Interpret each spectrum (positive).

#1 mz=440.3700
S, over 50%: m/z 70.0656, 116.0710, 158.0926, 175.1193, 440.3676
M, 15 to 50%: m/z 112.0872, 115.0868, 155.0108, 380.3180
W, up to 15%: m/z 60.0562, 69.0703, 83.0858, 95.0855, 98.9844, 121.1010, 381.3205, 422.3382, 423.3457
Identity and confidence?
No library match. No formula scored well. By mass alone: 158.0926 C6H12N3O2+, 121.1010 C9H13+, 116.0710 C5H10NO2+, 115.0868 C5H11N2O+, 112.0872 C5H10N3+, 95.0855 C7H11+, 83.0858 C6H11+, 70.0656 C4H8N+, 69.0703 C5H9+. Possible markers: 70.0656 (proline immonium). tR 365 s.

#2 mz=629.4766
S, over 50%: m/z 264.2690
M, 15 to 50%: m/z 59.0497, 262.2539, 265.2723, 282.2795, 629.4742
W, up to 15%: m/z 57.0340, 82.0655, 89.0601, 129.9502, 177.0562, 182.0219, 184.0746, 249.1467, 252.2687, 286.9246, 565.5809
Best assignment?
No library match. No formula scored well. By mass alone: 89.0601 C4H9O2+, 82.0655 C5H8N+, 59.0497 C3H7O+. tR 520 s.

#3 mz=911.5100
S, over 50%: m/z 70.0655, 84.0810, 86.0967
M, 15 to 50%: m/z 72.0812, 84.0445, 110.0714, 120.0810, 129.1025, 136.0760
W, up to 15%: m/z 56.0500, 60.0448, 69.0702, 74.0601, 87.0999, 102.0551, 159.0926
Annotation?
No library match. No formula scored well. By mass alone: 136.0760 C8H10NO+, 120.0810 C8H10N+, 110.0714 C5H8N3+, 102.0551 C4H8NO2+, 86.0967 C5H12N+, 84.0810 C5H10N+, 84.0445 C4H6NO+, 74.0601 C3H8NO+, 72.0812 C4H10N+, 70.0655 C4H8N+, 69.0702 C5H9+, 56.0500 C3H6N+. Possible markers: 136.0760 (tyrosine immonium), 120.0810 (phenylalanine immonium), 110.0714 (histidine immonium). tR 367 s.

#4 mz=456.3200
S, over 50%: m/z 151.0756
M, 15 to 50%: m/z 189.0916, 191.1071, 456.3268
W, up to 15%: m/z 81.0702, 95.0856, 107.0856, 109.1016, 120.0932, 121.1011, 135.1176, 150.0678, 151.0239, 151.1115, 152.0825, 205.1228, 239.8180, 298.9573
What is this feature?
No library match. Candidate ion formulas, none certain: C25H43N3NaO3+ (89% of fragment height). By mass alone: 135.1176 C10H15+, 109.1016 C8H13+, 107.0856 C8H11+, 95.0856 C7H11+, 81.0702 C6H9+. tR 502 s.

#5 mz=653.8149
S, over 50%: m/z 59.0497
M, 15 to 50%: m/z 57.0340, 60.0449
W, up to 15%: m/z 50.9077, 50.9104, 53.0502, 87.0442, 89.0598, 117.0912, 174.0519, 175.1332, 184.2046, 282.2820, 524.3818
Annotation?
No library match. No formula scored well. By mass alone: 117.0912 C6H13O2+, 89.0598 C4H9O2+, 87.0442 C4H7O2+, 60.0449 C2H6NO+, 59.0497 C3H7O+, 57.0340 C3H5O+. tR 552 s.

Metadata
Organism: Mus musculus
Acquired on: Q Exactive
Run details: material: caecum; method: reverse phase C18, positive ESI, Q Exactive; extract: methanol-water (1:1)
Data set: ABX 3D Mouse Plates 1-16
